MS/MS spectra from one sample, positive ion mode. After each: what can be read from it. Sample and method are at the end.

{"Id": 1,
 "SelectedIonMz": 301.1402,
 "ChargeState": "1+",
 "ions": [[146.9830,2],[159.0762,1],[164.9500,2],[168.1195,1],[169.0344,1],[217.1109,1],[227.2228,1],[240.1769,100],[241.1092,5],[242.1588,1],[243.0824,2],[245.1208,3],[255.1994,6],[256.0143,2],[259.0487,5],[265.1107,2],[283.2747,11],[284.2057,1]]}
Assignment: Best ion formula, uncertain: C16H22NaO4+. This scan alone may not settle the call. It comes off at 5.8 min.

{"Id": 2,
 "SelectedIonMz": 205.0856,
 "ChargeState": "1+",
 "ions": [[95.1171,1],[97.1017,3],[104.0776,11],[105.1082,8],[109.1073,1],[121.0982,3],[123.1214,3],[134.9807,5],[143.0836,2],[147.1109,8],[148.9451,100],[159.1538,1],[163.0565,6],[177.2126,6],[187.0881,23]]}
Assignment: Composition C12H13O3+; not identified further. This scan alone may not settle the call. Some main peaks are unassigned, so the spectrum may be mixed. It comes off at 5.9 min.

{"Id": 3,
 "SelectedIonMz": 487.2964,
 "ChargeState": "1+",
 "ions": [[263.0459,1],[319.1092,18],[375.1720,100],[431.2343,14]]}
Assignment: Tentatively CC(C)(C)c1cc2c(c(C(C)(C)C)c1)OP(=O)(O)Oc1c(cc(C(C)(C)C)cc1C(C)(C)C)C2 (C29H43O4P, [M+H]+). Likely class: Organic phosphoric acids and derivatives. Confidence 0.54. It comes off at 5.6 min.
Chance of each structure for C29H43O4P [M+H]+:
  CC(C)(C)c1cc2c(c(C(C)(C)C)c1)OP(=O)(O)Oc1c(cc(C(C)(C)C)cc1C(C)(C)C)C2, p=54%
  CC(C)(C)c1ccc2c(C(C)(C)C)c1Cc1c(C(C)(C)C)ccc(c1C(C)(C)C)OP(=O)(O)O2, p=4%
  COP1(=O)Oc2c(cc(C(C)(C)C)cc2C(C)(C)C)-c2cc(C(C)(C)C)cc(C(C)(C)C)c2O1, p=4%
  CC(C)(C)c1cc2c(c(C(C)(C)C)c1)Cc1c(cc(C(C)(C)C)cc1C(C)(C)C)OP(=O)(O)O2, p=4%
  other, p=34%
Fragment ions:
  431.2343 = C25H36O4P+ (loss of C4H8)
  375.1720 = C21H28O4P+ (loss of C8H16)
  319.1092 = C17H20O4P+ (loss of C12H24)

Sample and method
Acquired on: LTQ Velos ETD
This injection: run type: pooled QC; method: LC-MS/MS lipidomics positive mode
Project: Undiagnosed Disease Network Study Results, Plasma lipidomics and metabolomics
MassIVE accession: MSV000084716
